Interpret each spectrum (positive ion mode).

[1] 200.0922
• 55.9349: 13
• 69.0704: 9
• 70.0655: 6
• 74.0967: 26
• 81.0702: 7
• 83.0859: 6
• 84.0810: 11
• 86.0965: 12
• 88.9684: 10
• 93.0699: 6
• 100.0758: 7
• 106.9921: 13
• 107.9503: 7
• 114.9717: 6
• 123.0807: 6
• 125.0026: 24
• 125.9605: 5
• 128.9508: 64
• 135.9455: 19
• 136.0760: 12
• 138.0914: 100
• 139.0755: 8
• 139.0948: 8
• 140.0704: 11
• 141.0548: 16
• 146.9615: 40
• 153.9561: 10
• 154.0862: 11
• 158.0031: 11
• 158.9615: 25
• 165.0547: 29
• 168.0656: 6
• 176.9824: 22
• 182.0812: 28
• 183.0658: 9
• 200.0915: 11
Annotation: Ion formula probably C9H14NO4+. This spectrum alone may not be enough to confirm it. tR 91 s.

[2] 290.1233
• 58.0657: 7 (C3H8N+)
• 60.0448: 8 (C2H6NO+)
• 69.0338: 30 (C4H5O+)
• 70.0656: 16 (C4H8N+)
• 72.0811: 9 (C4H10N+)
• 81.0700: 9 (C6H9+)
• 83.0493: 26 (C5H7O+)
• 84.0446: 8 (C4H6NO+)
• 84.0810: 23 (C5H10N+)
• 85.0286: 28 (C4H5O2+)
• 86.0599: 8 (C4H8NO+)
• 86.0968: 17 (C5H12N+)
• 95.0855: 8 (C7H11+)
• 97.0650: 8 (C6H9O+)
• 98.0601: 9 (C5H8NO+)
• 99.0443: 8 (C5H7O2+)
• 107.0854: 8 (C8H11+)
• 111.0442: 36 (C6H7O2+)
• 116.0708: 9 (C5H10NO2+)
• 121.1011: 8
• 123.0807: 8 (C8H11O+)
• 126.0551: 7 (C6H8NO2+)
• 127.0389: 10 (C6H7O3+)
• 128.0708: 15 (C6H10NO2+)
• 129.0546: 22 (C6H9O3+)
• 133.1011: 8 (C10H13+)
• 144.0657: 34 (C6H10NO3+)
• 145.0496: 10 (C6H9O4+)
• 146.0813: 12 (C6H12NO3+)
• 212.0918: 10 (C10H14NO4+ (C2H6O3 lost))
• 230.1021: 7 (C10H16NO5+ (C2H4O2 lost))
• 230.1752: 40
• 235.1325: 5
• 272.1128: 23 (C12H18NO6+ (H2O lost))
• 273.1193: 5
• 290.1234: 100 (C12H20NO7+ (precursor))
Annotation: The ion is C12H20NO7+. (p = 0.99). tR 128 s.

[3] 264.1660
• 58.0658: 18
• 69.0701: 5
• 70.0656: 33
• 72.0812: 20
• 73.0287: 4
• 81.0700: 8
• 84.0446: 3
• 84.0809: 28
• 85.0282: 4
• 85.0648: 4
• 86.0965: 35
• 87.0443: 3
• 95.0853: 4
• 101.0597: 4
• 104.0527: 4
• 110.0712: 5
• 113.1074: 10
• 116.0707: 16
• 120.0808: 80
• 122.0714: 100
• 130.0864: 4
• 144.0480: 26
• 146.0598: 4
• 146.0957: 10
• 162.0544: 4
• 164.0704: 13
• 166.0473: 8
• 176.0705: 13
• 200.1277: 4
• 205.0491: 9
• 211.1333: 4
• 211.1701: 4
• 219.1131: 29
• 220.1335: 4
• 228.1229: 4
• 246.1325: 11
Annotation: Fragments with one fitting formula: 58.0658 C3H8N+. No formula scored well. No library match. tR 96 s.

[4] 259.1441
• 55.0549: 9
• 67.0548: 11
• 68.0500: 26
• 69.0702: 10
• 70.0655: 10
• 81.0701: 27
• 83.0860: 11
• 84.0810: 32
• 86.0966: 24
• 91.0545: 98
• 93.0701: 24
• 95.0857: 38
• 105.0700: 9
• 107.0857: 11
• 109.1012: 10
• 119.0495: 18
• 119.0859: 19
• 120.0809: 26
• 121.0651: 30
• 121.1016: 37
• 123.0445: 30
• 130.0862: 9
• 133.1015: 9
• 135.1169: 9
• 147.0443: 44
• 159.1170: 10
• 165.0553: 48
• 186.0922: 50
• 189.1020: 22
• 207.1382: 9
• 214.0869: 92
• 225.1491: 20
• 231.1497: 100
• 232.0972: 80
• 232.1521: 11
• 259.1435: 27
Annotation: Losses from the precursor: CO to 231.1497, C2H7N to 214.0869. Ranked ion formulas (unconfirmed): C15H19N2O2+ (score 0.51, explains 84%). If right, neutral C15H18N2O2, [M+H]+. Under C15H19N2O2+: assigned ions: 231.1497 C14H19N2O+, 214.0869 C13H12NO2+, 189.1020 C11H13N2O+, 186.0922 C12H12NO+, 159.1170 C12H15+, 147.0443 C9H7O2+, 135.1169 C10H15+, 133.1015 C10H13+, 130.0862 C6H12NO2+, 123.0445 C7H7O2+, 121.0651 C8H9O+, 120.0809 C8H10N+, 119.0859 C9H11+, 119.0495 C8H7O+, 109.1012 C8H13+, 107.0857 C8H11+, 105.0700 C8H9+, 95.0857 C7H11+, 93.0701 C7H9+, 91.0545 C7H7+, 86.0966 C5H12N+, 84.0810 C5H10N+, 83.0860 C6H11+, 81.0701 C6H9+, 70.0655 C4H8N+, 69.0702 C5H9+, 68.0500 C4H6N+, 67.0548 C5H7+, 55.0549 C4H7+. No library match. tR 163 s.

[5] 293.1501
• 70.0655: 23 (C4H8N+)
• 72.0812: 21 (C4H10N+)
• 84.0446: 9 (C4H6NO+)
• 84.0810: 58 (C5H10N+)
• 85.0651: 13 (C5H9O+)
• 86.0966: 35 (C5H12N+)
• 91.0542: 16 (C7H7+)
• 110.0715: 9
• 113.0345: 26 (C4H5N2O2+)
• 116.0710: 11 (C5H10NO2+)
• 118.0653: 13 (C8H8N+)
• 120.0809: 16 (C8H10N+)
• 129.1024: 13 (C6H13N2O+)
• 130.0865: 15 (C6H12NO2+)
• 139.0867: 100 (C7H11N2O+)
• 146.0605: 8 (C9H8NO+)
• 147.0443: 12 (C9H7O2+)
• 147.0916: 11 (C9H11N2+)
• 148.0504: 9
• 158.0968: 10 (C11H12N+)
• 171.1170: 35 (C13H15+)
• 173.0714: 12 (C10H9N2O+)
• 175.0862: 14 (C10H11N2O+)
• 201.0663: 45
• 201.1389: 17 (C13H17N2+ (C2H4O4 lost))
• 208.1330: 7 (C12H18NO2+ (C3H3NO2 lost))
• 214.1226: 20 (C14H16NO+ (CH5NO3 lost))
• 229.1335: 14 (C14H17N2O+ (CH2O2 + H2O lost))
• 230.1184: 9 (C14H16NO2+ (CH5NO2 lost))
• 248.0226: 18
• 257.1283: 85 (C15H17N2O2+ (2 H2O lost))
• 258.1302: 17
• 266.0336: 43
• 270.0560: 10
• 275.1389: 40 (C15H19N2O3+ (H2O lost))
• 276.1371: 20
Annotation: C15H21N2O4+; most likely C15H20N2O4 as [M+H]+. No structure assigned. (p = 0.75). tR 120 s.

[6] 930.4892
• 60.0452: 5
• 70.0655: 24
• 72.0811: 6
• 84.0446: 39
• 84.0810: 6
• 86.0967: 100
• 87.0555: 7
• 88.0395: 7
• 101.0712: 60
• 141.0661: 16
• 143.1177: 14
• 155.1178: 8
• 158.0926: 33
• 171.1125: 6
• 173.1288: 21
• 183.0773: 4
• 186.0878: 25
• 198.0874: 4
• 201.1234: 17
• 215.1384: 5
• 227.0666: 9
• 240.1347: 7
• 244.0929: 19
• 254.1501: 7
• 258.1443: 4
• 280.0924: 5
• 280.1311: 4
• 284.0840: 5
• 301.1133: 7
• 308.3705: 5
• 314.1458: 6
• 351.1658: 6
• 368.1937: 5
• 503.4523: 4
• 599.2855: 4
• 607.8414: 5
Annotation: Fragments with one fitting formula: 141.0661 C6H9N2O2+, 101.0712 C4H9N2O+, 88.0395 C3H6NO2+, 87.0555 C3H7N2O+, 86.0967 C5H12N+, 84.0810 C5H10N+, 84.0446 C4H6NO+, 72.0811 C4H10N+, 70.0655 C4H8N+, 60.0452 C2H6NO+. No formula scored well. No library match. tR 169 s.

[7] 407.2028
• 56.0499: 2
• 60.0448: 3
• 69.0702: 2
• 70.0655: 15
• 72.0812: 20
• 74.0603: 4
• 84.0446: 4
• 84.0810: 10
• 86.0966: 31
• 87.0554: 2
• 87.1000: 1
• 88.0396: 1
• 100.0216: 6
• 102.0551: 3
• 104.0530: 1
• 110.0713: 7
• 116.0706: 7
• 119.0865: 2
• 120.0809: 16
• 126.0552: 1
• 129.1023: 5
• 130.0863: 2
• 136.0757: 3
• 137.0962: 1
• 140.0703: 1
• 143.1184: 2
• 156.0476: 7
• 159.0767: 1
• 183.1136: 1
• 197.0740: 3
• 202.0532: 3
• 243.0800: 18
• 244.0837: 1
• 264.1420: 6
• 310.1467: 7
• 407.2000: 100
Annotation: Fragments with one fitting formula: 143.1184 C7H15N2O+, 120.0809 C8H10N+, 119.0865 C9H11+, 116.0706 C5H10NO2+, 110.0713 C5H8N3+, 102.0551 C4H8NO2+, 87.0554 C3H7N2O+, 86.0966 C5H12N+, 84.0810 C5H10N+, 84.0446 C4H6NO+, 74.0603 C3H8NO+, 72.0812 C4H10N+, 70.0655 C4H8N+, 69.0702 C5H9+, 60.0448 C2H6NO+, 56.0499 C3H6N+. No formula scored well. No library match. tR 126 s.

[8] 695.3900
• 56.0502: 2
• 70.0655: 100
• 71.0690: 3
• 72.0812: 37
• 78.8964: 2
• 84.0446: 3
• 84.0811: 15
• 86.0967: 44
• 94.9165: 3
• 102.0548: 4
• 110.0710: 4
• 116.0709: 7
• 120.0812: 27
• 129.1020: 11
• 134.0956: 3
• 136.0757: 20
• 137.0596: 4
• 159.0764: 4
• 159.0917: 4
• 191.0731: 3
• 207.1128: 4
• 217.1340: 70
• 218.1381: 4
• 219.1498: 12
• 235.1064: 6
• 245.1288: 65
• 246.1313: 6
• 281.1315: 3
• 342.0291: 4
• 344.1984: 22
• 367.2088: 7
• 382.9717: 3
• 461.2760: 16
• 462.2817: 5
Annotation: Fragments with one fitting formula: 120.0812 C8H10N+, 116.0709 C5H10NO2+, 86.0967 C5H12N+, 84.0811 C5H10N+, 72.0812 C4H10N+, 70.0655 C4H8N+. No formula scored well. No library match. tR 182 s.

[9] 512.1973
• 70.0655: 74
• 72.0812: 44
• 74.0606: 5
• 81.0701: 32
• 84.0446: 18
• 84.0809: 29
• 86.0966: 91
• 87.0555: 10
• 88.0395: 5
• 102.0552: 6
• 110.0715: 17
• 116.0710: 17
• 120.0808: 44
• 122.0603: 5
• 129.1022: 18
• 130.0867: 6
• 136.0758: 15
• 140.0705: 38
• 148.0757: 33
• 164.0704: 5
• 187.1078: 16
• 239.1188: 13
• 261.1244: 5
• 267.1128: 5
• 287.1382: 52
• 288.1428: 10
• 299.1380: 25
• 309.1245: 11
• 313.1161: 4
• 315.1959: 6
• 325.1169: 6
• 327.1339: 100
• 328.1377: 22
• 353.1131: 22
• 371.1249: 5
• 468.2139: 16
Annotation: Fragments with one fitting formula: 130.0867 C6H12NO2+, 122.0603 C7H8NO+, 120.0808 C8H10N+, 116.0710 C5H10NO2+, 102.0552 C4H8NO2+, 88.0395 C3H6NO2+, 87.0555 C3H7N2O+, 86.0966 C5H12N+, 84.0809 C5H10N+, 84.0446 C4H6NO+, 81.0701 C6H9+, 74.0606 C3H8NO+, 72.0812 C4H10N+, 70.0655 C4H8N+. No formula scored well. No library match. tR 144 s.

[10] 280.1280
• 57.0704: 8 (C4H9+)
• 70.0291: 5 (C3H4NO+)
• 70.0656: 23 (C4H8N+)
• 72.0812: 17 (C4H10N+)
• 84.0810: 35 (C5H10N+)
• 84.9597: 5
• 86.0967: 47 (C5H12N+)
• 87.0555: 21 (C3H7N2O+)
• 88.0394: 6 (C3H6NO2+)
• 91.0546: 12 (C7H7+)
• 108.0444: 5 (C6H6NO+)
• 110.0716: 6 (C5H8N3+)
• 116.0709: 8 (C5H10NO2+)
• 120.0810: 100 (C8H10N+)
• 121.0844: 6
• 124.0871: 15 (C6H10N3+)
• 129.1023: 14 (C6H13N2O+)
• 130.0864: 13 (C6H12NO2+)
• 146.0601: 5 (C9H8NO+)
• 147.1132: 7
• 149.0238: 37 (C8H5O3+)
• 156.0115: 14
• 166.0861: 17 (C9H12NO2+)
• 175.0868: 20 (C10H11N2O+)
• 177.1026: 88 (C10H13N2O+)
• 180.1026: 13 (C10H14NO2+)
• 182.0608: 4 (C12H8NO+ (CH10N2O3 lost))
• 187.1084: 5 (C8H15N2O3+ (C5H3NO lost))
• 200.0708: 38 (C12H10NO2+ (CH8N2O2 lost))
• 201.1231: 14
• 204.0443: 28
• 205.0971: 12 (C11H13N2O2+ (C2H5NO2 lost))
• 221.0929: 25 (C11H13N2O3+ (C2H5NO lost))
• 234.1114: 6
• 246.0753: 27
• 263.1021: 14 (C13H15N2O4+ (NH3 lost))
Annotation: [M+H]+ of C13H17N3O4; probably asparaginyl-phenylalanine, NC(=O)CC(N)C(=O)NC(Cc1ccccc1)C(=O)O or a near isomer. (p = 0.87). tR 59 s.
Structure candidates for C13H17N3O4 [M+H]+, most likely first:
asparaginyl-phenylalanine, NC(=O)CC(N)C(=O)NC(Cc1ccccc1)C(=O)O: 87%
none of these: 13%

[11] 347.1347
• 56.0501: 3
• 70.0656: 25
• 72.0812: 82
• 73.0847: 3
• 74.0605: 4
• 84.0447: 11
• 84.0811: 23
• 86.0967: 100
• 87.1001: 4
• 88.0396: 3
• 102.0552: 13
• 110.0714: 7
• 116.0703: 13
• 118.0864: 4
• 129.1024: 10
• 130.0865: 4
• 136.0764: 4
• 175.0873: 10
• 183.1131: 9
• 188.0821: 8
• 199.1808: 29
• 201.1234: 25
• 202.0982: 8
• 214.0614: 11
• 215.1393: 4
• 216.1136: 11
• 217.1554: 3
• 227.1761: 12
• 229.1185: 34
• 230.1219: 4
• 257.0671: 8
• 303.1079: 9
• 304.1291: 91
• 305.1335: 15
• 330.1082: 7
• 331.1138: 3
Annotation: Losses from the precursor: HNCO to 304.1291. Ranked ion formulas (unconfirmed): C16H19N4O5+ (score 0.52, explains 87%). If right, neutral C16H18N4O5, [M+H]+. Under C16H19N4O5+: fragments: 330.1082 C16H16N3O5+, 304.1291 C15H18N3O4+, 303.1079 C14H15N4O4+, 257.0671 C12H9N4O3+, 216.1136 C12H14N3O+, 214.0614 C11H8N3O2+, 202.0982 C11H12N3O+, 188.0821 C10H10N3O+, 183.1131 C9H15N2O2+, 175.0873 C10H11N2O+, 136.0764 C8H10NO+, 129.1024 C6H13N2O+, 118.0864 C5H12NO2+, 116.0703 C5H10NO2+, 110.0714 C5H8N3+, 102.0552 C4H8NO2+, 86.0967 C5H12N+, 84.0811 C5H10N+, 84.0447 C4H6NO+, 72.0812 C4H10N+, 70.0656 C4H8N+. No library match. tR 91 s.

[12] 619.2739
• 70.0655: 55 (C4H8N+)
• 72.0812: 35 (C4H10N+)
• 74.0606: 6 (C3H8NO+)
• 84.0446: 18 (C4H6NO+)
• 84.0809: 29 (C5H10N+)
• 86.0967: 96 (C5H12N+)
• 87.0555: 5 (C3H7N2O+)
• 110.0713: 7 (C5H8N3+)
• 116.0705: 5 (C5H10NO2+)
• 120.0811: 32 (C8H10N+)
• 122.0605: 19 (C7H8NO+)
• 128.0709: 5 (C6H10NO2+)
• 129.1029: 7 (C6H13N2O+)
• 136.0759: 19 (C8H10NO+)
• 137.0597: 8 (C8H9O2+)
• 140.0707: 100 (C7H10NO2+)
• 147.1142: 5
• 148.0757: 98 (C9H10NO+)
• 149.0596: 10 (C9H9O2+)
• 149.0790: 8
• 157.1346: 5 (C8H17N2O+)
• 174.0571: 8
• 192.0642: 7
• 194.0817: 8 (C10H12NO3+)
• 195.0655: 7 (C10H11O4+)
• 229.1343: 10 (C14H17N2O+)
• 233.1277: 8 (C13H17N2O2+)
• 287.1386: 98 (C16H19N2O3+)
• 288.1411: 11
• 289.1550: 65 (C16H21N2O3+)
• 301.1071: 11
• 327.0882: 9
• 356.2590: 6 (C23H34NO2+)
• 402.9308: 5
• 434.2081: 10 (C25H28N3O4+)
Annotation: C33H39N4O8+; most likely C33H38N4O8 as [M+H]+. No structure assigned. Likely class: Tetrapyrroles and derivatives. (p = 0.88). tR 181 s.
Structure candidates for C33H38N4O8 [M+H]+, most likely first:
C=CC1=C(C)C(Cc2[nH]c(C3c4[nH]c(CC5NC(=O)C(C)=C5CCO)c(C)c4C(=O)C3C(=O)O)c(CCC(=O)O)c2C)NC1=O (in silico): 19%
none of these: 81%

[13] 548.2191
• 59.0790: 3
• 61.9212: 3
• 63.0556: 3
• 69.0340: 7 (C4H5O+)
• 70.0657: 4
• 72.0811: 5 (C4H10N+)
• 73.0286: 8 (C3H5O2+)
• 81.0337: 22 (C5H5O+)
• 85.0287: 32 (C4H5O2+)
• 86.0965: 16 (C5H12N+)
• 97.0286: 44 (C5H5O2+)
• 99.0442: 19 (C5H7O2+)
• 102.0548: 4
• 103.0933: 4
• 109.0282: 6 (C6H5O2+)
• 115.0389: 12 (C5H7O3+)
• 127.0391: 64 (C6H7O3+)
• 145.0499: 58 (C6H9O4+)
• 157.0507: 3
• 159.0652: 20 (C7H11O4+)
• 171.0139: 4
• 171.0656: 8 (C8H11O4+)
• 187.0597: 7 (C8H11O5+)
• 189.0754: 5 (C8H13O5+)
• 199.0595: 30 (C9H11O5+)
• 205.0712: 4
• 217.0712: 24 (C9H13O6+)
• 235.0818: 100 (C9H15O7+)
• 236.0862: 4
• 490.3335: 5
• 517.4504: 4
• 541.3358: 4
Annotation: Ion formula probably C20H38NO16+. Likely class: Organooxygen compounds. (p = 0.80). tR 80 s.
Structure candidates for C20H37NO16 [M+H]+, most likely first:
NCCOC1OC(COC2OC(CO)C(O)C(O)C2O)C(O)C(OC2OC(CO)C(O)C(O)C2O)C1O: 14%
beta-Glcp-(1->4)-Glcp-(1->4)-GalpOCH2CH2NH2, NCCOC1OC(CO)C(OC2OC(CO)C(OC3OC(CO)C(O)C(O)C3O)C(O)C2O)C(O)C1O: 10%
beta-Manp-(1->2)-Manp-(1->2)-Manp-O[CH2]2NH2, NCCOC1OC(CO)C(O)C(O)C1OC1OC(CO)C(O)C(O)C1OC1OC(CO)C(O)C(O)C1O: 7%
NCCOC1OC(CO)C(OC2OC(CO)C(O)C(OC3OC(CO)C(O)C(O)C3O)C2O)C(O)C1O: 4%
none of these: 65%

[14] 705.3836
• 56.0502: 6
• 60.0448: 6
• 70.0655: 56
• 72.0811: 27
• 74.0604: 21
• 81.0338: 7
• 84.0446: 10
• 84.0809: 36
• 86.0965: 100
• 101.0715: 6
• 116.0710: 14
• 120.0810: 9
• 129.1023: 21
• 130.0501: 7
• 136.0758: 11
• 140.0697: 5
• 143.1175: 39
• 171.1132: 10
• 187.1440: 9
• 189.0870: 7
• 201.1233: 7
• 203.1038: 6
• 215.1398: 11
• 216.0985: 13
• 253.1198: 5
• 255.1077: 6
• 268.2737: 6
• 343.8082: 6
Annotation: Fragments with one fitting formula: 171.1132 C8H15N2O2+, 130.0501 C5H8NO3+, 120.0810 C8H10N+, 116.0710 C5H10NO2+, 101.0715 C4H9N2O+, 86.0965 C5H12N+, 84.0809 C5H10N+, 84.0446 C4H6NO+, 81.0338 C5H5O+, 74.0604 C3H8NO+, 72.0811 C4H10N+, 70.0655 C4H8N+, 60.0448 C2H6NO+, 56.0502 C3H6N+. No formula scored well. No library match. tR 131 s.

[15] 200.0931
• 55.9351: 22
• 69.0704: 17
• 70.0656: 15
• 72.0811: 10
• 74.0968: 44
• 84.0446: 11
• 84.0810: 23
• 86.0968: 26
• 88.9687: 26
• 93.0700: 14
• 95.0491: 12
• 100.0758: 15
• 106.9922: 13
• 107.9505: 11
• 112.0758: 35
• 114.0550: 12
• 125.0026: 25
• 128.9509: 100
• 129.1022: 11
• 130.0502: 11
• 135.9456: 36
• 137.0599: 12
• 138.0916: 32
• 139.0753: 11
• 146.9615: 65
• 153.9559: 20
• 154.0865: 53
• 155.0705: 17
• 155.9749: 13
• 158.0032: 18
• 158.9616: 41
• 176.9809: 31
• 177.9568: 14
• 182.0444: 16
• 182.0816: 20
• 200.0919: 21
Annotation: Ion formula probably C9H14NO4+. This scan alone may not settle the call. tR 46 s.

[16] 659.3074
• 70.0655: 11 (C4H8N+)
• 72.0811: 9 (C4H10N+)
• 84.0445: 2
• 84.0809: 2
• 86.0966: 20 (C5H12N+)
• 116.0705: 2
• 120.0810: 7 (C8H10N+)
• 136.0758: 2
• 185.1649: 2
• 187.1077: 13 (C8H15N2O3+)
• 217.0712: 12
• 233.1653: 14 (C14H21N2O+)
• 261.1596: 23 (C15H21N2O2+)
• 262.1639: 4
• 313.1526: 1
• 341.1478: 100
• 342.1509: 16
• 360.2289: 11
• 361.2331: 3
• 445.3195: 2
• 473.3153: 1
Annotation: C34H44N4NaO8+; most likely C17H22N2O4 as [2M+Na]+. No structure assigned. This ion alone may not settle the call. (p = 0.83). tR 180 s.

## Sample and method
Species: Mus musculus
Mass spectrometer: Q Exactive
Sample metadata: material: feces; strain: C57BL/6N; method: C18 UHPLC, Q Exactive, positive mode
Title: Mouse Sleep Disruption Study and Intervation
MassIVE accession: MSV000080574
